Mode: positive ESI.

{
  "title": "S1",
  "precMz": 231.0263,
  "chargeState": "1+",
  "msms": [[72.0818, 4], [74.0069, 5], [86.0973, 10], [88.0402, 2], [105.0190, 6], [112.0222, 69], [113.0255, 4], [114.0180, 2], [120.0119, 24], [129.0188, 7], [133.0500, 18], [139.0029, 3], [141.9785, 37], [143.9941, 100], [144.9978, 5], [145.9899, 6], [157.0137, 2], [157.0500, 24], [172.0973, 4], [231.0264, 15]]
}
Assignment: [M+H]+ of C8H10N2O2S2; a weak lead is 2-amino-3-(pyridin-2-yldisulfanyl)propanoic acid, NC(CSSc1ccccn1)C(=O)O or something close to it. Estimated probability 0.51. RT 89 s.
Peaks:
- 74.0069: C2H4NS+ loss of C6H7NO2S
- 112.0222: C5H6NS+ loss of C3H5NO2S
- 120.0119: C3H6NO2S+ loss of C5H5NS
- 141.9785: C5H4NS2+ loss of C3H7NO2
- 143.9941: C5H6NS2+ loss of C3H5NO2
- 231.0264: C8H11N2O2S2+ (precursor)
Candidates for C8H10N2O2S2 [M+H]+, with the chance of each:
- 2-amino-3-(pyridin-2-yldisulfanyl)propanoic acid, NC(CSSc1ccccn1)C(=O)O 42%
- something else 58%

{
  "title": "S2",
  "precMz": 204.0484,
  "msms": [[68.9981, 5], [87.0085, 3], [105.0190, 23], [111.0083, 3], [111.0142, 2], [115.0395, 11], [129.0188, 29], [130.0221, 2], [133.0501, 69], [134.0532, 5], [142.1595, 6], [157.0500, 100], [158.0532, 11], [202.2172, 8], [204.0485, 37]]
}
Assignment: Low-mass fragments fit 133.0501 C5H9O4+, 105.0190 C3H5O4+. No formula scored well. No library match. RT 512 s.

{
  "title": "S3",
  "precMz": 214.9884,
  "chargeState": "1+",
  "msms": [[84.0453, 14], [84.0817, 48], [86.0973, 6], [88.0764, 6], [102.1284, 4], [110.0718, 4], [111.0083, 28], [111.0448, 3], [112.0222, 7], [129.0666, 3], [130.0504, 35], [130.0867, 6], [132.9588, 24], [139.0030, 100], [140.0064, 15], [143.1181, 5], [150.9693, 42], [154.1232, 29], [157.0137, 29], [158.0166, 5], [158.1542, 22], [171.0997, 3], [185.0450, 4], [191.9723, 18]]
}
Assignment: Likely iron adduct ion: FeC6H9NO4+. Estimated probability 0.81. RT 90 s.

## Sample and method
Source: Homo sapiens
Instrument: Q Exactive
Run details: time: 1 h; material: cultured cells
Project: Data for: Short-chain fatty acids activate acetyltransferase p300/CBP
